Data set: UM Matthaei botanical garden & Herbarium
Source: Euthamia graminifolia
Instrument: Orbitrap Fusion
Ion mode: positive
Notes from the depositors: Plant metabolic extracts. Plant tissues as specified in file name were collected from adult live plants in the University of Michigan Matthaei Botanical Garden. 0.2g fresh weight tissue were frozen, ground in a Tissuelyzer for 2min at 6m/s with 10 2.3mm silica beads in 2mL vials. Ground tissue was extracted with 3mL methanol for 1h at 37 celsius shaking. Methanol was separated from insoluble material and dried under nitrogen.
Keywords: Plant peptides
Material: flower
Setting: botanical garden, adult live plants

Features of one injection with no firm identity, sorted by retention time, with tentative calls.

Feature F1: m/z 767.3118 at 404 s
82.9282;3,
100.0766;3,
107.9005;3,
163.0392;6 [C9H7O3+],
230.2003;4,
271.0392;4,
289.0533;100 [C9H14NaO9+],
334.9767;7,
335.0149;8,
341.8537;4,
367.1370;56 [C16H24NaO8+],
379.1734;9 [C18H28NaO7+],
423.1630;83 [C19H28NaO9+],
465.7040;4,
722.9767;4,
723.3197;9 [C34H52NaO15+],
750.3234;4,
767.3099;13 [C35H52NaO17+ precursor]
Which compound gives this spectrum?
Best ion formula, uncertain: C35H52NaO17+. A better scan would help confirm this. (p = 0.72)

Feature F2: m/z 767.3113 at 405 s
67.8963;5,
97.0157;5,
153.8544;6,
163.0391;7 [C9H7O3+],
186.9500;5,
289.0531;90 [C9H14NaO9+],
367.1364;62 [C16H24NaO8+],
379.1719;8 [C18H28NaO7+],
423.1633;100 [C19H28NaO9+],
681.3126;10,
689.4241;7,
723.3172;17,
747.7759;7,
767.3052;35 [C35H52NaO17+ precursor]
Best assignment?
Best ion formula, uncertain: C35H52NaO17+. A better scan would help confirm this. (p = 0.75)

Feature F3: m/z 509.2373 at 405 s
76.0542;2,
82.9307;2,
82.9777;2,
102.9533;2,
125.8515;2,
177.1989;2,
227.0517;2,
248.2758;2,
255.0233;2,
289.0522;8,
334.9800;3,
335.0160;8,
447.2353;8 [C23H36NaO7+],
465.2453;23 [C23H38NaO8+],
491.2256;14 [C24H36NaO9+],
509.2355;100 [C24H38NaO10+ precursor]
What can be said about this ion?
C24H38NaO10+; most likely C24H38O10 as [M+Na]+. No structure assigned. A better scan would help confirm this. (p = 0.86)

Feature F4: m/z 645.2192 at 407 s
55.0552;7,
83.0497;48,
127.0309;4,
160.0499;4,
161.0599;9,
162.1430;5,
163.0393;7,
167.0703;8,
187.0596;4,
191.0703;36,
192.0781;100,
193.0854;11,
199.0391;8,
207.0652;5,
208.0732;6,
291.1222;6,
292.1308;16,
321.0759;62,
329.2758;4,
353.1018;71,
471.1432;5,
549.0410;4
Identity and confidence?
Candidate ion formulas, none certain: C32H37O14+ 0.65. The first would be C32H36O14 as [M+H]+. Under C32H37O14+: fragments: 353.1018 C20H17O6+, 321.0759 C19H13O5+, 291.1222 C16H19O5+, 207.0652 C11H11O4+, 199.0391 C12H7O3+, 193.0854 C11H13O3+, 191.0703 C11H11O3+, 187.0596 C8H11O5+, 167.0703 C9H11O3+, 163.0393 C9H7O3+, 161.0599 C10H9O2+, 83.0497 C5H7O+, 55.0552 C4H7+. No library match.

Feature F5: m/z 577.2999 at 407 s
72.0368;2,
236.8976;2,
287.0366;7,
289.0528;7 [C9H14NaO9+],
359.3214;2,
417.1376;3,
473.2953;3,
515.3004;10 [C28H44NaO7+],
533.3094;27 [C28H46NaO8+],
559.2869;44 [C29H44NaO9+],
577.2982;100 [C29H46NaO10+ precursor]
What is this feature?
Best ion formula, uncertain: C29H46NaO10+. This ion alone may not settle the call. (p = 0.56)

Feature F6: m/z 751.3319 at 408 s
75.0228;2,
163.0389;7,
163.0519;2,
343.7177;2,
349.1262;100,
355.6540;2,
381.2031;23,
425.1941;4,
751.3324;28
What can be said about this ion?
Candidate ion formulas, none certain: C34H56O16P+ 0.13. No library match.

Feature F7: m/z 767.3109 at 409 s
86.9974;6,
146.9331;6,
163.0388;14 [C9H7O3+],
253.8327;7,
361.0604;7,
519.2559;15 [C26H40NaO9+],
523.2164;14,
681.3100;14 [C32H50NaO14+],
723.3213;68 [C34H52NaO15+],
767.3083;100 [C35H52NaO17+ precursor]
Annotation?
Best ion formula, uncertain: C35H52NaO17+. (p = 0.68)

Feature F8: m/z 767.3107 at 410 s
88.9458;2,
118.9823;2,
127.0399;2 [C6H7O3+],
130.0024;2,
163.0392;3 [C9H7O3+],
293.0685;6,
294.0718;4,
311.0798;4,
373.1302;2,
379.1715;2,
392.1470;4,
403.1424;2,
430.0090;2,
501.2519;3,
519.2559;14 [C26H40NaO9+],
523.2137;9 [C24H36NaO11+],
623.2662;7 [C29H44NaO13+],
674.0445;3,
681.3118;11,
723.3193;51 [C34H52NaO15+],
726.3566;5,
767.3100;100 [C35H52NaO17+ precursor]
What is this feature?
Best ion formula, uncertain: C35H52NaO17+. (p = 0.78)

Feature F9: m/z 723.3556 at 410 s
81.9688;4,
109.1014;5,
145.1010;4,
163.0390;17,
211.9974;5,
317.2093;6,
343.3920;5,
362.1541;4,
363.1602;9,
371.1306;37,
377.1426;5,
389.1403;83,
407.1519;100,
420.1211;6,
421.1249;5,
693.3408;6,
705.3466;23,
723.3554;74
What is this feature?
Losses from the precursor: H2O to 705.3466. Candidate ion formulas, none certain: C40H50F3N4O3S+ 0.74; C45H47N4O5+ 0.08. The first would be C40H49F3N4O3S as [M+H]+. Under C40H50F3N4O3S+: fragments: 705.3466 C40H48F3N4O2S+, 421.1249 C26H20F3S+, 420.1211 C25H17F3NO2+, 317.2093 C18H28F3O+, 145.1010 C11H13+, 109.1014 C8H13+. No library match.

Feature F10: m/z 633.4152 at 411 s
81.0704;34 [C6H9+],
95.0861;30 [C7H11+],
105.0702;33 [C8H9+],
109.1015;61 [C8H13+],
119.0854;22 [C9H11+],
125.0966;20 [C8H13O+],
131.0856;76 [C10H11+],
143.0860;20 [C11H11+],
145.1013;100 [C11H13+],
147.1171;19 [C11H15+],
157.1011;33 [C12H13+],
159.1170;33 [C12H15+],
171.1169;25 [C13H15+],
173.1326;24 [C13H17+],
183.1173;22 [C14H15+],
197.1327;39 [C15H17+],
227.1792;23 [C17H23+],
253.1949;93 [C19H25+],
271.2060;45 [C19H27O+],
281.1903;26 [C20H25O+],
299.2009;67 [C20H27O2+],
317.2114;58 [C20H29O3+]
Best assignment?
Best ion formula, uncertain: C40H57O6+. (p = 0.63)

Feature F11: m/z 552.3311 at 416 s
58.0659;4,
59.0737;7,
86.0970;4 [C5H12N+],
104.1074;84 [C5H14NO+],
117.9157;2,
184.0734;100 [C5H15NO4P+],
222.0892;4,
256.0963;3,
273.1454;2,
312.1214;10 [C11H23NO7P+],
326.1364;4,
368.1833;5 [C15H31NO7P+],
423.2375;15,
452.6537;2,
455.2284;8,
518.3245;7,
552.3303;11 [C26H51NO9P+ precursor]
Which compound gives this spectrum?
A weak lead: LPC 18:2;O2, C26H50NO9P, [M+H]+. (p = 0.59)

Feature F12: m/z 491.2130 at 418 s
69.0342;100 [C4H5O+],
83.0498;31 [C5H7O+],
85.0289;14 [C4H5O2+],
87.0448;13 [C4H7O2+],
102.8490;3,
110.0077;3,
111.0445;31 [C6H7O2+],
129.0546;16 [C6H9O3+],
155.0703;25 [C8H11O3+],
173.0806;10 [C8H13O4+],
191.0913;5 [C8H15O5+],
197.0810;40 [C10H13O4+],
215.0915;67 [C10H15O5+],
287.0367;4,
289.0521;13,
459.7696;4
Best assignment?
C22H35O12+; most likely C22H34O12 as [M+H]+. No structure assigned. (p = 0.73)

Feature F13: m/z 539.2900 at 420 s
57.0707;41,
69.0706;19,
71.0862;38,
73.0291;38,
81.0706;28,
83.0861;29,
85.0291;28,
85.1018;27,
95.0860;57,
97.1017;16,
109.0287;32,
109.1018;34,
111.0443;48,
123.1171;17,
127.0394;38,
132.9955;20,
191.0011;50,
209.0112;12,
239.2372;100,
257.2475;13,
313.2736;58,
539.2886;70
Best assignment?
Low-mass fragments fit 127.0394 C6H7O3+, 123.1171 C9H15+, 111.0443 C6H7O2+, 109.1018 C8H13+, 109.0287 C6H5O2+, 97.1017 C7H13+, 95.0860 C7H11+, 85.1018 C6H13+, 85.0291 C4H5O2+, 83.0861 C6H11+, 81.0706 C6H9+, 73.0291 C3H5O2+, 71.0862 C5H11+, 69.0706 C5H9+. Candidate ion formulas, none certain: C26H43N4O6S+ 0.13. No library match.

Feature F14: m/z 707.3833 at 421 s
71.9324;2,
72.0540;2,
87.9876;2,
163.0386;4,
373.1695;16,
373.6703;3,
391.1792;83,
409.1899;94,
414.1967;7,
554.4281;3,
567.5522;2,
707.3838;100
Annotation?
Best ion formula, uncertain: C38H57O12+. The selected precursor is its M+2 isotope peak.

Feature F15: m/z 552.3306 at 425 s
58.0661;2,
59.0737;6,
86.0969;9 [C5H12N+],
104.1073;76 [C5H14NO+],
167.9040;2,
184.0734;100 [C5H15NO4P+],
299.1139;3,
312.1215;6 [C11H23NO7P+],
424.2082;14,
446.8172;2,
518.3190;11,
534.3171;5
Annotation?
A weak lead: LPC 18:2;O2, C26H50NO9P, [M+H]+. (p = 0.89)

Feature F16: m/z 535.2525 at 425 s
63.9965;2,
82.9321;3,
83.0495;5 [C5H7O+],
241.9496;3,
263.0890;5 [C12H16NaO5+],
271.0476;3,
287.0554;6 [C15H11O6+],
335.0002;6,
335.0400;7,
335.1483;14 [C18H23O6+],
417.1494;3,
435.1992;6 [C21H32NaO8+],
463.1937;21 [C22H32NaO9+],
467.0269;3,
535.2512;100 [C26H40NaO10+ precursor]
Best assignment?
C26H40NaO10+; most likely C26H40O10 as [M+Na]+. No structure assigned. A better scan would help confirm this. (p = 0.89)

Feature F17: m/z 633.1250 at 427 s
68.9232;2,
153.0182;10 [C7H5O4+],
163.0405;3,
183.0289;17 [C8H7O5+],
289.0698;5,
299.0550;27 [C16H11O6+],
317.0656;100 [C16H13O7+],
328.0575;5,
329.0666;9 [C17H13O7+],
346.0675;13 [C17H14O8+•],
347.0763;9 [C17H15O8+],
441.9485;2,
446.9709;2,
541.1062;3,
615.1161;4
Which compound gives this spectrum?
Best ion formula, uncertain: C32H25O14+. (p = 0.71)

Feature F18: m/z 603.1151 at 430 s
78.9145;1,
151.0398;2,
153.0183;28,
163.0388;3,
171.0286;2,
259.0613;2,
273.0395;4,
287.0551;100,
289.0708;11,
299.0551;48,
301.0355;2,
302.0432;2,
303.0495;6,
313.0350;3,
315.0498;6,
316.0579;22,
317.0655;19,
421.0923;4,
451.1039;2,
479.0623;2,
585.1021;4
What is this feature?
Candidate ion formulas, none certain: C31H23O13+ 0.84. The first would be C31H22O13 as [M+H]+. Under C31H23O13+: fragments: 585.1021 C31H21O12+, 317.0655 C16H13O7+, 315.0498 C16H11O7+, 303.0495 C15H11O7+, 299.0551 C16H11O6+, 289.0708 C15H13O6+, 287.0551 C15H11O6+, 153.0183 C7H5O4+. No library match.

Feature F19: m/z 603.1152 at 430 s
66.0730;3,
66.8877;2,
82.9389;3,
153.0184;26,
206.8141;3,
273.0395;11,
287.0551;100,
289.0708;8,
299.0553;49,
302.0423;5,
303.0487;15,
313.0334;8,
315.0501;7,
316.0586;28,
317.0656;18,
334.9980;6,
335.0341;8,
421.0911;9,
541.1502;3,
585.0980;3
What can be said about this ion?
Candidate ion formulas, none certain: C26H28NaO13S+ 0.14. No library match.

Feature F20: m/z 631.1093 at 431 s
63.0403;3,
85.9480;3,
163.0387;5 [C9H7O3+],
251.8768;3,
287.0555;60 [C15H11O6+],
297.0387;5 [C16H9O6+],
315.0503;27 [C16H11O7+],
316.0578;100 [C16H12O7+•],
317.0654;69 [C16H13O7+],
334.9865;7,
335.0247;12 [C11H11O12+],
631.1083;35 [C32H23O14+ precursor]
Annotation?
Best ion formula, uncertain: C32H23O14+. Class: Flavonoids. (p = 0.80)

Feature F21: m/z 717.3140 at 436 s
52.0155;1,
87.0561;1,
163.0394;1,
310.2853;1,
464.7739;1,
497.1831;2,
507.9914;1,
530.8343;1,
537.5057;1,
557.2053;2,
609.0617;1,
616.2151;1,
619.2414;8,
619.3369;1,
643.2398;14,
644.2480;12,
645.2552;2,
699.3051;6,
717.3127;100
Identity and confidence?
Losses from the precursor: H2O to 699.3051. Candidate ion formulas, none certain: C38H45N4O10+ 0.26. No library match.

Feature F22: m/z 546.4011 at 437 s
55.0551;7 [C4H7+],
57.0707;10 [C4H9+],
71.0863;33 [C5H11+],
83.0497;56 [C5H7O+],
85.1017;25 [C6H13+],
87.0447;7 [C4H7O2+],
89.0602;100,
121.0651;28 [C8H9O+],
133.0860;95,
165.0912;34 [C10H13O2+],
177.1124;27,
209.1173;22 [C12H17O3+],
227.0921;12 [C11H15O5+],
247.2055;32 [C17H27O+],
291.2306;51,
327.1451;8,
335.2577;13,
403.2330;28 [C20H35O8+],
405.3002;24,
453.0401;7,
529.3746;27 [C29H53O8+],
546.3967;9 [C29H56NO8+ precursor]
What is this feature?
[M+NH4]+ of C29H52O8; a weak lead is CCCCCCCCCc1ccc(OCCOCCOCCOCCOCCOCCOCCO)cc1 or something close to it. Class: Benzene and substituted derivatives. (p = 0.51).
Chance of each structure for C29H52O8 [M+NH4]+: CCCCCCCCCc1ccc(OCCOCCOCCOCCOCCOCCOCCO)cc1 21%; CCCCCCC(C)(C)c1ccc(OCCOCCOCCOCCOCCOCCOCCO)cc1 18%; something else 61%
